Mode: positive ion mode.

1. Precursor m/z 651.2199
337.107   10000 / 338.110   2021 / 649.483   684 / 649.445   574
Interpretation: Tentative composition C36H36NaO10+. A better scan would help confirm this. Elutes at 8.5 min.

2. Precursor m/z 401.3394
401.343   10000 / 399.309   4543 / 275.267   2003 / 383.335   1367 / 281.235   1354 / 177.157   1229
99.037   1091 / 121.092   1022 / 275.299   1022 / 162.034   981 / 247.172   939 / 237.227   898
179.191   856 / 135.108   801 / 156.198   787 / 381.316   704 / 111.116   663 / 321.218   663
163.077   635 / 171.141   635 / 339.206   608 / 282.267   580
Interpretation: Tentative composition C27H45O2+. Elutes at 8.6 min.

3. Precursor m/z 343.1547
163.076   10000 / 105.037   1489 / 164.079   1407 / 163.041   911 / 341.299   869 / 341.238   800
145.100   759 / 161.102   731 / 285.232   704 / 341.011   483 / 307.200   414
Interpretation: Tentatively Di(propylene glycol) dibenzoate, CC(COCC(C)OC(=O)c1ccccc1)OC(=O)c1ccccc1 (C20H22O5, [M+H]+). A better scan would help confirm this. Elutes at 8.6 min.
Ranked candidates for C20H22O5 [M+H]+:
  Di(propylene glycol) dibenzoate, CC(COCC(C)OC(=O)c1ccccc1)OC(=O)c1ccccc1 (0.70)
  2-(2-benzoyloxypropoxy)propyl benzoate, CC(COC(=O)c1ccccc1)OCC(C)OC(=O)c1ccccc1 (0.04)
  none of these (0.26)
Assigned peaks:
  145.100: C11H13+
  163.076: C10H11O2+

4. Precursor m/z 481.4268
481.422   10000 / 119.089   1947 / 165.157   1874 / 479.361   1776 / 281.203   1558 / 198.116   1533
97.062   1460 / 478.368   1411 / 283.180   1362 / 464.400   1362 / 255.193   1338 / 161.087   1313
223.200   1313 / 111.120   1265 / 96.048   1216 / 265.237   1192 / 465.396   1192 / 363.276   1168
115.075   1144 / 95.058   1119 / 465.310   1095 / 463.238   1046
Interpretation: Neutral losses: NH3 to 464.400. Formula: undetermined. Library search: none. Elutes at 8.6 min.

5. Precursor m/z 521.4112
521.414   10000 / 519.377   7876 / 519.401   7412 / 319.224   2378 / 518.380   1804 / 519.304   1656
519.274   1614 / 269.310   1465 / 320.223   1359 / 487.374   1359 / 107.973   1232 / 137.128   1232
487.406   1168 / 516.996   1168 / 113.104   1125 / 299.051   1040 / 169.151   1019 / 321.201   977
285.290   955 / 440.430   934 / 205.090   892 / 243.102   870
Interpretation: Tentative composition C30H58NaO5+. This ion alone may not settle the call. Elutes at 8.6 min.

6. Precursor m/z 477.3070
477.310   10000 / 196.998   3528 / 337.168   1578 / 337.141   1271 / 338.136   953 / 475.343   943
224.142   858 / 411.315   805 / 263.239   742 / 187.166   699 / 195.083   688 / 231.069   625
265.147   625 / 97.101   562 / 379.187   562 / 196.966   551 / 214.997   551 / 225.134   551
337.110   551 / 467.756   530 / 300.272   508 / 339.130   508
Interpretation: Tentative composition C26H47NaO4P+. This ion alone may not settle the call. Elutes at 8.7 min.

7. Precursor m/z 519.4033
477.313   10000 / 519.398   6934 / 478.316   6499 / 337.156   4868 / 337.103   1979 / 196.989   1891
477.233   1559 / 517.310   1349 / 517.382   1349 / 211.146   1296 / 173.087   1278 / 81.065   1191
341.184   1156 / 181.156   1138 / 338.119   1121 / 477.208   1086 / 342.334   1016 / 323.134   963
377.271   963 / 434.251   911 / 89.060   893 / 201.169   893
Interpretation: Tentative composition C30H56NaO5+. This ion alone may not settle the call. Some main peaks are unassigned, so the spectrum may be mixed. Elutes at 8.7 min.

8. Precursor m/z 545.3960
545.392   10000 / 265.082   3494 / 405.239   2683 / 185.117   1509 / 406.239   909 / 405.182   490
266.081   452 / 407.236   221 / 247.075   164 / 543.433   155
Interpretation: Tentative composition C32H58KO4+. This ion alone may not settle the call. Elutes at 8.8 min.
Assigned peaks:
  185.117: C10H17O3+
  265.082: C12H18KO4+
  405.239: C22H38KO4+
  545.392: C32H58KO4+ precursor

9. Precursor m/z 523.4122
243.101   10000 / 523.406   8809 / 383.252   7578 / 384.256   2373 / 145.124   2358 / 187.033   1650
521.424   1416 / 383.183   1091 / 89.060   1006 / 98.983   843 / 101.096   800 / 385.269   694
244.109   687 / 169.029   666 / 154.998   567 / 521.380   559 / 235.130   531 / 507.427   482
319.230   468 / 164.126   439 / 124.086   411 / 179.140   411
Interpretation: Low-mass fragments fit 145.124 C8H17O2+, 89.060 C4H9O2+. Formula: undetermined. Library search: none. Elutes at 8.8 min.

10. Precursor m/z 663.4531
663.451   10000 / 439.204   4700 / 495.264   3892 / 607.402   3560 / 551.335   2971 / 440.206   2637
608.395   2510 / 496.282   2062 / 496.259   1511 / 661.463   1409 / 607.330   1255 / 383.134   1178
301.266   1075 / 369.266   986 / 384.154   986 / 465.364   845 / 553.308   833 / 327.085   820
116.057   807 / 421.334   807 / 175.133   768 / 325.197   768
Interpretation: Composition C42H64O4P+; not identified further. Elutes at 8.8 min.

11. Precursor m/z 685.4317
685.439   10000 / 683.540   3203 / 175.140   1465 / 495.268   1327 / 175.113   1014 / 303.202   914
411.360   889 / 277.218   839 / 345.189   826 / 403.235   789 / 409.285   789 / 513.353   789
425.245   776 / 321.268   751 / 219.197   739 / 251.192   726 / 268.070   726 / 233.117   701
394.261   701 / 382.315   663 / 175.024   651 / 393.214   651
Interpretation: Composition C42H63NaO4P+; not identified further. This ion alone may not settle the call. Elutes at 8.8 min.

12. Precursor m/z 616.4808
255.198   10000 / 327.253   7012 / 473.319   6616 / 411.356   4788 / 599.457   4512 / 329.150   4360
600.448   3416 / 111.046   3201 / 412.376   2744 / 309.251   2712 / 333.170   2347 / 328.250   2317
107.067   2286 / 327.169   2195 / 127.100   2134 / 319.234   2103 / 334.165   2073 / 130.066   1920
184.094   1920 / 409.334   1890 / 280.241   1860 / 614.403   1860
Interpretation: Tentative composition C34H66NO8+. A better scan would help confirm this. Elutes at 8.9 min.

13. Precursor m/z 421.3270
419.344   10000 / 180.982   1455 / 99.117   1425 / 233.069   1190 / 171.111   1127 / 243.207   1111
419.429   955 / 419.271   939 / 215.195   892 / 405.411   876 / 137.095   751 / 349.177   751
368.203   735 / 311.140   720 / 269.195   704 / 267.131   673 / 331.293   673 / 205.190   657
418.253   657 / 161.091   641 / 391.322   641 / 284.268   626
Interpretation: Tentative composition C24H46NaO4+. This ion alone may not settle the call. Elutes at 8.9 min.

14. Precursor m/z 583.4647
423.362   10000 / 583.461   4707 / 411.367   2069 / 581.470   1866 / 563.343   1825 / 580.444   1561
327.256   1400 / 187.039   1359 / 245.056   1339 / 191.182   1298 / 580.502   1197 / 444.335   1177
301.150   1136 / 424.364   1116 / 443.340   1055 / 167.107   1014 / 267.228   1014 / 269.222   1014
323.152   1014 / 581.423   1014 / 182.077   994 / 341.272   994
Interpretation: Tentative composition C38H63O4+. A better scan would help confirm this. Elutes at 8.9 min.

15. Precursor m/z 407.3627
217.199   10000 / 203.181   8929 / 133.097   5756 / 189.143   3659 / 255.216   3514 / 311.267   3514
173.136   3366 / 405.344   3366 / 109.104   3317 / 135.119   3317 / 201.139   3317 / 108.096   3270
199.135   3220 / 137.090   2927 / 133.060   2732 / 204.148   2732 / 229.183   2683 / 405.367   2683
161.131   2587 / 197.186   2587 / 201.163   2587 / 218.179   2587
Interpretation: Tentative composition C30H47+. A better scan would help confirm this. Elutes at 8.9 min.

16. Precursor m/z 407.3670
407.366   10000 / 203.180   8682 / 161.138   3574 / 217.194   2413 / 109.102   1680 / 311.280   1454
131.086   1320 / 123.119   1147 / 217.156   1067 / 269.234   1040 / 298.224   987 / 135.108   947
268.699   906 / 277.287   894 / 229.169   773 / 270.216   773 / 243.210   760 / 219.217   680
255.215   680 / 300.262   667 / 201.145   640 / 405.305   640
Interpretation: Tentative composition C30H47+. Elutes at 8.9 min.
Assigned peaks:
  109.102: C8H13+
  123.119: C9H15+
  131.086: C10H11+
  203.180: C15H23+
  217.194: C16H25+
  243.210: C18H27+
  277.287: C20H37+
  407.366: C30H47+ precursor

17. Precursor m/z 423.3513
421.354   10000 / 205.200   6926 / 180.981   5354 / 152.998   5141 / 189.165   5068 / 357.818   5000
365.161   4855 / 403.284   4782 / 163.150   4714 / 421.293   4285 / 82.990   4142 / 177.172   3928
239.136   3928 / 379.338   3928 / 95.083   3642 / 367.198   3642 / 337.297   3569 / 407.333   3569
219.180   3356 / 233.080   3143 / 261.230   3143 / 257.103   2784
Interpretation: Low-mass fragments fit 163.150 C12H19+. Formula: undetermined. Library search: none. Elutes at 8.9 min.

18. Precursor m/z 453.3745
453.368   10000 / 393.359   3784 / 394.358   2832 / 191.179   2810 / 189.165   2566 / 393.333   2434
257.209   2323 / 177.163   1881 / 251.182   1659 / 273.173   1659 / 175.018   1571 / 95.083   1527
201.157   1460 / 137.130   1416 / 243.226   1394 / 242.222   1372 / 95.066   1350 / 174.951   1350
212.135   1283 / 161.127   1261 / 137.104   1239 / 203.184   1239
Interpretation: Composition C31H49O2+; not identified further. A better scan would help confirm this. Some main peaks are unassigned, so the spectrum may be mixed. Elutes at 9.0 min.

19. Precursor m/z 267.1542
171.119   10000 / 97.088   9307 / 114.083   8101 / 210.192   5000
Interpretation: Tentative composition C13H24NaO4+. A better scan would help confirm this. Elutes at 9.0 min.

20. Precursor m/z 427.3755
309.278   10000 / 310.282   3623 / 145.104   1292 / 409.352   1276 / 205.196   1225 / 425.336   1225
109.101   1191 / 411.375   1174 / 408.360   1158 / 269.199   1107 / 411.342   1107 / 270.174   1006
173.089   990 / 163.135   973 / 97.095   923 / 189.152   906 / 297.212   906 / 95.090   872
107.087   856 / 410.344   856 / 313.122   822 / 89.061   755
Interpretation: Low-mass fragments fit 107.087 C8H11+, 89.061 C4H9O2+. Formula: undetermined. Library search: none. Elutes at 9.0 min.

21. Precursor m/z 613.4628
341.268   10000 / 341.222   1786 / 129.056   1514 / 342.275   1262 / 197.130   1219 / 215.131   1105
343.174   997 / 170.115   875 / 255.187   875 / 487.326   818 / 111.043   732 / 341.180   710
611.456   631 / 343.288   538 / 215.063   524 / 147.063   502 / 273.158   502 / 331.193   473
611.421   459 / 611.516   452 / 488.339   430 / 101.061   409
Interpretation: Tentative composition C35H65O8+. This ion alone may not settle the call. Elutes at 9.0 min.
Assigned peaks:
  101.061: C5H9O2+
  111.043: C6H7O2+
  129.056: C6H9O3+
  331.193: C20H27O4+
  341.268: C20H37O4+
  343.174: C17H27O7+
  343.288: C20H39O4+
  487.326: C26H47O8+

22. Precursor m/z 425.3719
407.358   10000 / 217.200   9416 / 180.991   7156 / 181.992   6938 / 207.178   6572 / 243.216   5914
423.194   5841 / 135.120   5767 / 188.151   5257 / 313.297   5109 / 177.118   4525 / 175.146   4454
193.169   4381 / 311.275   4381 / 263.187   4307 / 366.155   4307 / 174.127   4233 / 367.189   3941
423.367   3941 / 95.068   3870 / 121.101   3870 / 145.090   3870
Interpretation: Tentative composition C30H49O+. A better scan would help confirm this. Some main peaks are unassigned, so the spectrum may be mixed. Elutes at 9.0 min.

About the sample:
Sample origin: Homo sapiens
Mass spectrometer: maXis
Treatment: decomposition of donor body outdoors
Clinical group: deceased
Material: skin swab
Extract: 80% methanol
Method: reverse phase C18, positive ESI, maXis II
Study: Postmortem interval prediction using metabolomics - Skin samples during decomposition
